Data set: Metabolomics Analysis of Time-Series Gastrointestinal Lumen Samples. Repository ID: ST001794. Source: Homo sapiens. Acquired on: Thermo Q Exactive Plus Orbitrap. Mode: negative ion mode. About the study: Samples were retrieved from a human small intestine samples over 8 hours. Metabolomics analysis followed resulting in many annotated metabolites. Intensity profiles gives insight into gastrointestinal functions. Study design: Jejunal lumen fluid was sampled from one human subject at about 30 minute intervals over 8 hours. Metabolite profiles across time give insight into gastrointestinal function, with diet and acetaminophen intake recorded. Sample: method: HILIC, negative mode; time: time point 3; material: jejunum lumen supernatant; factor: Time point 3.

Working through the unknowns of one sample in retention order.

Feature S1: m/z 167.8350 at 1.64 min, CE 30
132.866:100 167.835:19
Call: Reads as inorganic or metal-containing ion. (p = 0.65)

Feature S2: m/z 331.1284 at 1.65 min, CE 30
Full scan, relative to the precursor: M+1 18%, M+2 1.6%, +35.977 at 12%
255.113:100[C15H15N2O2-] 269.128:44[C16H17N2O2-] 239.081:38[C14H11N2O2-] 231.112:37[C13H15N2O2-] 313.117:32[C17H17N2O4-] 200.227:27 240.088:16[C14H12N2O2-•] 203.080:13[C11H11N2O2-] 160.062:12[C9H8N2O-•] 212.105:11[C14H14NO-] 276.931:10 254.105:10 148.075:10[C9H10NO-] 190.085:9[C11H12NO2-]
Call: Ion C17H19N2O5-, likely [M-H]- of C17H20N2O5; structure open. This scan alone may not settle the call. (p = 0.79)

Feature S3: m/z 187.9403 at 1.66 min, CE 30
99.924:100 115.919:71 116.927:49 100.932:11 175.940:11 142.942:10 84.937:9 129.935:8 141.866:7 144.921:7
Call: Reads as inorganic or metal-containing ion. (p = 0.80)

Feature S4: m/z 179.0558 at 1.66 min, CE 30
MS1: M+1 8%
179.056:100[C7H7N4O2- (precursor)] 135.044:16[C6H5N3O-•] 164.032:11[C6H4N4O2-•] 122.034:4[C5H4N3O-] 80.065:1
Call: Ion C7H7N4O2-, likely [M-H]- of C7H8N4O2; structure open. (p = 0.88).
Ranked candidates for C7H8N4O2 [M-H]-: Theophylline, Cn1c(=O)c2[nH]cnc2n(C)c1=O, p=23%; 1,9-dimethyl-7H-purine-6,8-dione, Cn1cnc2c([nH]c(=O)n2C)c1=O, p=8%; Paraxanthine, Cn1c(O)nc2ncn(C)c2c1=O, p=6%; 1,7-dimethyl-9H-purine-6,8-dione, Cn1cnc2[nH]c(=O)n(C)c2c1=O, p=4%; not listed, p=59%

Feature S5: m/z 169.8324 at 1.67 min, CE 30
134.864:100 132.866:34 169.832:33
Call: Reads as inorganic or metal-containing ion. This scan alone may not settle the call. (p = 0.78)

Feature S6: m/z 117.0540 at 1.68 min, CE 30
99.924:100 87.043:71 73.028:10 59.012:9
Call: Ion formula C5H9O3-; adduct and structure open. The spectrum may be mixed.

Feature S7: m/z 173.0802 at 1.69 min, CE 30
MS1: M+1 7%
111.080:100[C7H11O-] 173.081:51[C8H13O4- (precursor)] 129.090:9[C7H13O2-] 136.861:4 93.033:4[C6H5O-]
Call: Likely Suberic acid, O=C(O)CCCCCCC(=O)O (C8H14O4, [M-H]-). Class: Fatty Acyls. (p = 0.82).
Ranked candidates for C8H14O4 [M-H]-: Suberic acid, O=C(O)CCCCCCC(=O)O, p=82%; not listed, p=18%

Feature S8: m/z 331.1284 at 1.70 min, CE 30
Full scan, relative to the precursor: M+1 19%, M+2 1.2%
203.081:100[C11H11N2O2-] 231.113:70[C13H15N2O2-] 269.130:67 255.114:64 313.119:62 239.082:58[C14H11N2O2-] 190.086:42[C11H12NO2-] 148.075:38[C9H10NO-] 122.060:34[C7H8NO-] 160.062:16[C9H8N2O-•] 240.089:15[C14H12N2O2-•] 254.106:14 83.048:14[C5H7O-] 188.106:13[C12H14NO-]
Call: Ion C17H19N2O5-, likely [M-H]- of C17H20N2O5; structure open. (p = 0.82)

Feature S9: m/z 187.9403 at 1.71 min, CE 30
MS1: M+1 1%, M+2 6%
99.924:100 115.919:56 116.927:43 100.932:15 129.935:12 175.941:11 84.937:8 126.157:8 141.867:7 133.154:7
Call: Reads as inorganic or metal-containing ion. (p = 0.80)

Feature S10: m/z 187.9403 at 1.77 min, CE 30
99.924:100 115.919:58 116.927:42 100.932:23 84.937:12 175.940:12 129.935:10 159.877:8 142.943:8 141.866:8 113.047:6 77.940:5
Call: Reads as inorganic or metal-containing ion. (p = 0.80)

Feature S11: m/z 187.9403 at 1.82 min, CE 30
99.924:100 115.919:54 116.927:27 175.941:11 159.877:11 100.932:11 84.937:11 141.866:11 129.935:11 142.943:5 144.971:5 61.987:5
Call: Reads as inorganic or metal-containing ion. (p = 0.80)

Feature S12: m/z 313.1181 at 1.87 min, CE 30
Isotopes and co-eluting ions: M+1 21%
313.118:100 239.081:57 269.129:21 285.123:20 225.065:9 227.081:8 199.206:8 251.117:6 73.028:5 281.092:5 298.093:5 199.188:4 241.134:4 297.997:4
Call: Neutral losses: CO to 285.123.

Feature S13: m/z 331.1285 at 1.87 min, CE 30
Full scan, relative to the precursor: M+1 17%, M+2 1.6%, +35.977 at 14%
203.081:100[C11H11N2O2-] 269.129:87[C16H17N2O2-] 255.113:83[C15H15N2O2-] 231.113:77[C13H15N2O2-] 148.075:65[C9H10NO-] 239.081:60[C14H11N2O2-] 331.128:52[C17H19N2O5- (precursor)] 313.118:31[C17H17N2O4-] 160.063:30[C9H8N2O-•] 190.086:24[C11H12NO2-] 254.107:23 288.121:19[C16H18NO4-] 134.060:19[C8H8NO-] 240.090:18
Call: Ion C17H19N2O5-, likely [M-H]- of C17H20N2O5; structure open. This scan alone may not settle the call. (p = 0.79)

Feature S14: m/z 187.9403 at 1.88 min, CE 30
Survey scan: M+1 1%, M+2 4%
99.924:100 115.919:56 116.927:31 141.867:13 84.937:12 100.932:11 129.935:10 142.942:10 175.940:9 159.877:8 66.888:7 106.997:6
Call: Reads as inorganic or metal-containing ion. (p = 0.80)

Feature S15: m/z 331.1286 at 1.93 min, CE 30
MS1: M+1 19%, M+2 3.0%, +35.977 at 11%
255.112:100[C15H15N2O2-] 203.081:49[C11H11N2O2-] 313.118:44[C17H17N2O4-] 239.082:40[C14H11N2O2-] 269.129:38[C16H17N2O2-] 231.113:31[C13H15N2O2-] 212.106:21[C14H14NO-] 148.075:16[C9H10NO-] 193.049:15[C10H9O4-] 240.090:14 134.059:12[C8H8NO-] 190.085:11[C11H12NO2-] 189.102:9[C11H13N2O-] 222.169:9
Call: Ion C17H19N2O5-, likely [M-H]- of C17H20N2O5; structure open. This scan alone may not settle the call. (p = 0.79)

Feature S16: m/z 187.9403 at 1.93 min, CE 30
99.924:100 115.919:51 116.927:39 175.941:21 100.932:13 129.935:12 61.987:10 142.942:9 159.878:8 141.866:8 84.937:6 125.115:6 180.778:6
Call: Reads as inorganic or metal-containing ion. (p = 0.80)

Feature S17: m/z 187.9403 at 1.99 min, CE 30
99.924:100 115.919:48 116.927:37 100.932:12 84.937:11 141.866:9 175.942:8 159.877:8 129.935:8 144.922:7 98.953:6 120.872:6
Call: Reads as inorganic or metal-containing ion. (p = 0.80)

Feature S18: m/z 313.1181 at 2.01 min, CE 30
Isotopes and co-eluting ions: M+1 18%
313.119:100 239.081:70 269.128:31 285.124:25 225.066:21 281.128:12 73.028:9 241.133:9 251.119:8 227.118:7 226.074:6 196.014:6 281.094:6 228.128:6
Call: Neutral losses: CO2 to 269.128. Candidate ion formulas, none certain: C15H22O5P- 0.50. If right, neutral C15H23O5P, [M-H]-. Under C15H22O5P-: fragment formulas: 285.124 C14H22O4P-, 281.094 C14H18O4P-, 269.128 C14H22O3P-, 239.081 C12H16O3P-, 225.066 C11H14O3P-, 73.028 C3H5O2-.

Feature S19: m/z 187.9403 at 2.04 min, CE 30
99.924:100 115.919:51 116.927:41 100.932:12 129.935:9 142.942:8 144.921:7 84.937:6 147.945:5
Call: Reads as inorganic or metal-containing ion. (p = 0.80)

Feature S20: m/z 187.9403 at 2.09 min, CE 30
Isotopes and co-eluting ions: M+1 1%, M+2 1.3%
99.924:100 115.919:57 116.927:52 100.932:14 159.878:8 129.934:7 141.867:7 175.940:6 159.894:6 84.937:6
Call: Reads as inorganic or metal-containing ion. (p = 0.80)

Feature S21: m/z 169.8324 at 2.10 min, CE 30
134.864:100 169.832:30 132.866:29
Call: Reads as inorganic or metal-containing ion. (p = 0.65)

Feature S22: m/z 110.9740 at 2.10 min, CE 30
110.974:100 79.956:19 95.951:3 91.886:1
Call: Reads as inorganic or metal-containing ion. This scan alone may not settle the call. (p = 0.78)

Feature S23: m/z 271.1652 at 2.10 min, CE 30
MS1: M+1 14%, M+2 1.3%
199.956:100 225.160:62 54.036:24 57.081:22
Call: Tentative composition C13H23N2O4-. Some main peaks are unassigned, so the spectrum may be mixed.

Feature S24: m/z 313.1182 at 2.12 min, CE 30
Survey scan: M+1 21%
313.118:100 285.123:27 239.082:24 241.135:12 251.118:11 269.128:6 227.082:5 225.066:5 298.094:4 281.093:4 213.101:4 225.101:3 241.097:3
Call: Neutral losses: CO to 285.123, CO2 to 269.128. Candidate ion formulas, none certain: C15H22O5P- 0.59. If right, neutral C15H23O5P, [M-H]-. Under C15H22O5P-: peaks explained: 285.123 C14H22O4P-, 281.093 C14H18O4P-, 269.128 C14H22O3P-, 241.097 C12H18O3P-, 239.082 C12H16O3P-, 227.082 C11H16O3P-, 225.066 C11H14O3P-.

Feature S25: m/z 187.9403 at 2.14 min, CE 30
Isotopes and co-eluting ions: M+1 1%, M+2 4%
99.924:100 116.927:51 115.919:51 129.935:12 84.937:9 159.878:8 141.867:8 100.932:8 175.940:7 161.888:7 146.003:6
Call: Reads as inorganic or metal-containing ion. (p = 0.80)

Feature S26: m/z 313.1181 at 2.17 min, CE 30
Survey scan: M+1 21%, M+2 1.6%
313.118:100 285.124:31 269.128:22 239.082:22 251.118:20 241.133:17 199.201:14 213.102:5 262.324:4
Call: Neutral losses: CO2 to 269.128. Candidate ion formulas, none certain: C15H22O5P- 0.49.

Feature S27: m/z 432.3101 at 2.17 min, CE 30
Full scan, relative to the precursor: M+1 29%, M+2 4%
432.310:100[C26H42NO4- (precursor)] 74.023:45[C2H4NO2-] 388.321:4[C25H42NO2-]
Call: Tentatively Glycolithocholic acid, CC(CCC(=O)NCC(=O)O)C1CCC2C3CCC4CC(O)CCC4(C)C3CCC12C (C26H43NO4, [M-H]-). Class: Steroids and steroid derivatives. (p = 0.53).
Ranked candidates for C26H43NO4 [M-H]-: Glycolithocholic acid, CC(CCC(=O)NCC(=O)O)C1CCC2C3CCC4CC(O)CCC4(C)C3CCC12C, p=53%; CC(CC(O)C(=O)NCC(=O)O)C1CCC2C3CCC4CCCCC4(C)C3CCC12C, p=4%; not listed, p=43%

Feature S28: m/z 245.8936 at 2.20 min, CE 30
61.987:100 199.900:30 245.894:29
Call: Reads as inorganic or metal-containing ion. (p = 0.65)

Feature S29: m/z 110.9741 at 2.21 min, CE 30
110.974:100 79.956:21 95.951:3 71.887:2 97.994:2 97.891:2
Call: Reads as inorganic or metal-containing ion. (p = 0.65)
